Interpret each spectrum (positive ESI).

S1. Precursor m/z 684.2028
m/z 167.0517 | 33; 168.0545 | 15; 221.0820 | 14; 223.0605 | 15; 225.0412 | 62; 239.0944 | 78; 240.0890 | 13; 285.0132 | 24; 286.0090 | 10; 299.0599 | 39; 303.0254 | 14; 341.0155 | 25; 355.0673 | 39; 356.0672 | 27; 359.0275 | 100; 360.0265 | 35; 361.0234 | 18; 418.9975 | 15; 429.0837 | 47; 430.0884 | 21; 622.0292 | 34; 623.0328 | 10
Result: Reads as siloxane background ion. Retention 1.2 min.

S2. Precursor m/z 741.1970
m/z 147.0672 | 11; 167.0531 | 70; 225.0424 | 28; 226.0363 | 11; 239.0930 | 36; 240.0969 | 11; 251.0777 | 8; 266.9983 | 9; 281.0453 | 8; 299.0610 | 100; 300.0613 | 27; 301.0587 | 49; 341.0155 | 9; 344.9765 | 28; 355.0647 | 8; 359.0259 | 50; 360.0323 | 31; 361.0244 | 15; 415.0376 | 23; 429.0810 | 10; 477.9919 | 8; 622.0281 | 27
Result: Reads as siloxane background ion. A better scan would help confirm this. Retention 1.3 min.

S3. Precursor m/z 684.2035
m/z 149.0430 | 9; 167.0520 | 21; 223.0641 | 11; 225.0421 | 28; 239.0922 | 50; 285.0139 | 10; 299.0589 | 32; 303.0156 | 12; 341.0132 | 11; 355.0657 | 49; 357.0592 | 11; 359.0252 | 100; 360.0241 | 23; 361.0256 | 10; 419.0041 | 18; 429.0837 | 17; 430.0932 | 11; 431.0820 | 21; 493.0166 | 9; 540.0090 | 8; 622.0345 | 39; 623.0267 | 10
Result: Reads as siloxane background ion. Retention 1.7 min.

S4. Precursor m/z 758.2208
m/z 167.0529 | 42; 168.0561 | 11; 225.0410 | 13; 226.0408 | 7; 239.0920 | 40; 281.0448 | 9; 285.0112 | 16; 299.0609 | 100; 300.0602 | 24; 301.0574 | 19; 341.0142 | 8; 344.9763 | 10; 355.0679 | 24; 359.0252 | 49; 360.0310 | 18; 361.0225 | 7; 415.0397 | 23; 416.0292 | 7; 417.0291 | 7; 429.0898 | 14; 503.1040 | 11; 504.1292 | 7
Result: Reads as siloxane background ion. Retention 2.2 min.

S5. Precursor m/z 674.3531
m/z 147.0757 | 9 [C5H11N2O3+]; 148.0829 | 4; 165.0549 | 4; 233.1252 | 9 [C8H17N4O4+]; 234.1341 | 3; 244.1285 | 100 [C10H18N3O4+]; 245.1267 | 11; 261.1223 | 14 [C14H17N2O3+]; 261.1679 | 3; 359.0240 | 3; 378.9821 | 3; 431.5255 | 6; 459.9526 | 4; 504.2503 | 8; 540.0257 | 3; 601.9769 | 3; 602.0269 | 4; 623.0472 | 3
Result: C32H48N7O9+; most likely C32H47N7O9 as [M+H]+. No structure assigned. A better scan would help confirm this. Retention 2.6 min.
Chance of each structure for C32H47N7O9 [M+H]+: CC(N)C(=O)NC(C(=O)N1CCCC1C(=O)NC(Cc1ccc(O)cc1)C(=O)N1CCCC1C(=O)NC(CCC(N)=O)C(=O)O)C(C)C: 25% | something else: 75%

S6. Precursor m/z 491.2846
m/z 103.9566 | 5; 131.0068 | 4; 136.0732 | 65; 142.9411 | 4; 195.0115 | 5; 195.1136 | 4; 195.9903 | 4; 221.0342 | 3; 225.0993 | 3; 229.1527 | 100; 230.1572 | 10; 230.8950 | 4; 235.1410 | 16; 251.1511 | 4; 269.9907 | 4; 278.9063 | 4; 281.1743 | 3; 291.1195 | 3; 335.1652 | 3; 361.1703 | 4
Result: Tentative composition C25H39N4O6+. A better scan would help confirm this. Retention 3.1 min.

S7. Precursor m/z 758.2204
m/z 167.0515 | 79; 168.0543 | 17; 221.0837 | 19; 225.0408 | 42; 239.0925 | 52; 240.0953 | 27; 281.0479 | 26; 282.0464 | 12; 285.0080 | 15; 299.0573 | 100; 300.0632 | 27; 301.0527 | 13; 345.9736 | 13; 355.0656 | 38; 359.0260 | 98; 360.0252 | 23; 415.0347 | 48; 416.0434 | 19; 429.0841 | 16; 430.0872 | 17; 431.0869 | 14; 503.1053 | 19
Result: Reads as siloxane background ion. Retention 3.3 min.

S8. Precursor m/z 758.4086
m/z 167.0540 | 27 [C5H11O6+]; 199.1085 | 16 [C9H15N2O3+]; 217.1367 | 10; 225.0401 | 11; 227.0989 | 31 [C5H15N4O6+]; 239.0941 | 28 [C15H13NO2+•]; 245.1259 | 17; 299.0608 | 61; 300.0617 | 18; 344.1806 | 100 [C15H26N3O6+]; 344.9734 | 8; 345.1785 | 13; 355.0724 | 21; 359.0298 | 39; 360.0274 | 12; 415.0398 | 11; 416.0275 | 8; 429.0875 | 9; 430.0887 | 7 [C19H16N3O9+]; 491.2505 | 10 [C24H35N4O7+]; 588.3004 | 21; 589.3068 | 10
Result: Tentative composition C37H56N7O10+. Retention 3.5 min.

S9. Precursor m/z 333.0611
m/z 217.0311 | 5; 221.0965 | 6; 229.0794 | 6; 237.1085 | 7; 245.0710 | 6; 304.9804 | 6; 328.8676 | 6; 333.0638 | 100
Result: The ion is C12H14N4NaO4S+. Another ion of the same compound would help confirm this. Retention 3.7 min.

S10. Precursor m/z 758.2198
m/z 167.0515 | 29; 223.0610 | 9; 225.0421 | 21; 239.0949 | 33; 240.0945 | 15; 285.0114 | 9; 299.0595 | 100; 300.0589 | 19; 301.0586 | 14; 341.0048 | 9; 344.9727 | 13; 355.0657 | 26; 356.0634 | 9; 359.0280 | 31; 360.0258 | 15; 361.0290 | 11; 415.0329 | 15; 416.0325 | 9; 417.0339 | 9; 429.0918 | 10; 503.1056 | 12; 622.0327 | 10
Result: Reads as siloxane background ion. Retention 3.9 min.

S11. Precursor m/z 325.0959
m/z 108.0407 | 71; 109.0958 | 7; 123.1140 | 11; 131.0853 | 7 [C10H11+]; 141.0513 | 14; 142.0575 | 73; 143.0609 | 8; 156.0084 | 100; 157.0132 | 13; 169.0814 | 8; 170.0956 | 8 [C12H12N+]; 171.0786 | 7; 173.0537 | 7; 181.1228 | 7 [C11H17O2+]; 199.1041 | 7; 231.0866 | 27 [C11H11N4O2+ (loss of C2H6O2S)]; 234.9769 | 8; 237.0220 | 8; 257.0925 | 6; 260.1148 | 6; 301.0989 | 8; 325.0916 | 9
Result: C13H17N4O4S+; most likely C13H16N4O4S as [M+H]+. No structure assigned. Retention 4.1 min.
Chance of each structure for C13H16N4O4S [M+H]+: CCOCn1ccc(NS(=O)(=O)c2ccc(N)cc2)nc1=O: 10% | something else: 90%

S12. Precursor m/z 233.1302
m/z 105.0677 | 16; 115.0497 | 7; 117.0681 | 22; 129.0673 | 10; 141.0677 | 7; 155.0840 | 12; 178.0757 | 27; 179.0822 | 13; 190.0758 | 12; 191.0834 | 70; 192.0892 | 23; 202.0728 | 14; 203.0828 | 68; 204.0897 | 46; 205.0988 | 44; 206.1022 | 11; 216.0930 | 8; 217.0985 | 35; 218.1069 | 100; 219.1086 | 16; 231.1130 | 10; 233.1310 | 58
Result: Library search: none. Candidate ion formulas, none certain: C16H18Na+ (score 0.11, explains 75%). Mass differences fit C2H4 to 205.0988, C3H6 to 191.0834, C6H6 to 155.0840. Fragments with one fitting formula: 115.0497 C4H7N2O2+. Retention 4.3 min.

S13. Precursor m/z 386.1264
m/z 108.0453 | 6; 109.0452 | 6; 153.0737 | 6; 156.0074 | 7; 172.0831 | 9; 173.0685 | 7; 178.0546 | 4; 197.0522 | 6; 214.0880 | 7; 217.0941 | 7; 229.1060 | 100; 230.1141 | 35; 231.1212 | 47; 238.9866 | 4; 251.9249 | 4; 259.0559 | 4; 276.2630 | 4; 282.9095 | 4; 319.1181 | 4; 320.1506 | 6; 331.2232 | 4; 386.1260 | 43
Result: Tentative composition C18H20N5O3S+. A better scan would help confirm this. Retention 4.5 min.

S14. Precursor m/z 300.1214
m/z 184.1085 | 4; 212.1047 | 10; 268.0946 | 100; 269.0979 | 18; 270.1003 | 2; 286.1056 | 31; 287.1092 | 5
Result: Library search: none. No formula scored well. Mass differences fit CH4O to 268.0946. Retention 4.8 min.

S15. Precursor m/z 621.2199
m/z 322.1031 | 100 [C17H17NNaO4+]; 323.1064 | 18; 393.9691 | 3; 455.9853 | 2; 475.9928 | 2; 477.9880 | 5; 540.0049 | 12; 558.0171 | 4
Result: Tentative composition C34H34N2NaO8+. Retention 4.8 min.

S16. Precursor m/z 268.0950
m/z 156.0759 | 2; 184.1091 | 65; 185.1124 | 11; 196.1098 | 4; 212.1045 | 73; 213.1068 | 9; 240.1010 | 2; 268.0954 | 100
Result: Tentative composition C16H14NO3+. A better scan would help confirm this. Some main peaks are unassigned, so the spectrum may be mixed. Retention 4.8 min.

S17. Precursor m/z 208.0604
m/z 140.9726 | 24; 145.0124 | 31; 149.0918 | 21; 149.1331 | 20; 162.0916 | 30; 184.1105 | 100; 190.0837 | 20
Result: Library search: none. No formula scored well. Retention 4.8 min.

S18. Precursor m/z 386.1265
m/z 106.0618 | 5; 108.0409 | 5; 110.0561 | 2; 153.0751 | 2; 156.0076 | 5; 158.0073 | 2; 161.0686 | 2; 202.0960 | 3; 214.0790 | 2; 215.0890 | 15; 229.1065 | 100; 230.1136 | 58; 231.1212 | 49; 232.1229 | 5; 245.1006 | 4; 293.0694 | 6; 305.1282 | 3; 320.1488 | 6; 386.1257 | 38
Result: The ion is C18H20N5O3S+. A better scan would help confirm this. Retention 5.0 min.

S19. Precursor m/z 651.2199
m/z 109.1002 | 4; 116.9955 | 4; 215.1788 | 4 [C16H23+]; 229.1205 | 4 [C13H18NaO2+]; 233.1046 | 4; 249.0572 | 5 [C7H14NaO8+]; 284.9998 | 4; 313.1349 | 4; 336.1165 | 22 [C15H21NaO7+•]; 337.1012 | 100; 338.1018 | 15; 428.0301 | 4; 609.0223 | 4
Result: The ion is C36H36NaO10+. A better scan would help confirm this. Retention 5.6 min.

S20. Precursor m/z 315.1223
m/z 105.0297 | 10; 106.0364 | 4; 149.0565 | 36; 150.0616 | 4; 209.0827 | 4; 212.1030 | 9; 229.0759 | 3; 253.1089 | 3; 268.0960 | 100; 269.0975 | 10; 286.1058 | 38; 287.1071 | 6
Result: Tentative composition C18H19O5+. A better scan would help confirm this. Some main peaks are unassigned, so the spectrum may be mixed. Retention 5.6 min.

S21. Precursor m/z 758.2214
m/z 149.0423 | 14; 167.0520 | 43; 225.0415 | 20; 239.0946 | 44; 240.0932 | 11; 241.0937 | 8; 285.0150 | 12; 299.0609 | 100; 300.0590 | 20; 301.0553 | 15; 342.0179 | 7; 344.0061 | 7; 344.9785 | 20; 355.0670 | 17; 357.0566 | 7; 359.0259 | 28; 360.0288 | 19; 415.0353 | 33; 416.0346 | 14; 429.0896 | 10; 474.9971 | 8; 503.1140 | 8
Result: Reads as siloxane background ion. Retention 5.7 min.

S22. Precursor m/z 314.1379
m/z 105.0684 | 9; 107.0446 | 8; 117.0679 | 5; 119.0818 | 5; 136.0983 | 5; 140.9923 | 6; 184.1047 | 5; 185.1145 | 5; 189.0810 | 5; 191.1766 | 8; 206.1920 | 5; 208.0318 | 6; 212.0959 | 6; 225.0409 | 8; 235.0797 | 5; 255.1196 | 5; 259.0882 | 5; 267.1316 | 7; 268.0954 | 100 [C16H14NO3+ (loss of C2H6O)]; 269.1017 | 14; 270.0933 | 5; 286.1039 | 40
Result: Likely Coumarin 314, CCOC(=O)c1cc2cc3c4c(c2oc1=O)CCCN4CCC3 (C18H19NO4, [M+H]+). A better scan would help confirm this. Retention 5.7 min.
Chance of each structure for C18H19NO4 [M+H]+: Coumarin 314, CCOC(=O)c1cc2cc3c4c(c2oc1=O)CCCN4CCC3: 74% | something else: 26%

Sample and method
MS platform: maXis
Study design: A laboratory Atta texana fungus garden fed maple leaves was deconstructed into maple leaves, four fungus garden layers (A to D, top to bottom) and three trash locations (top, middle, bottom). Extracts were profiled by LC-MS/MS to map how molecules change as plant material passes through the garden.
Material: standard mix: sulfamethazine, sulfamethizole, sulfachloropyridazine, sulfadimethoxine, amitriptyline, coumarin
Method: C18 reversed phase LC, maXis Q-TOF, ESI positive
Run type: standard
Extract: methanol (100%)
Dataset: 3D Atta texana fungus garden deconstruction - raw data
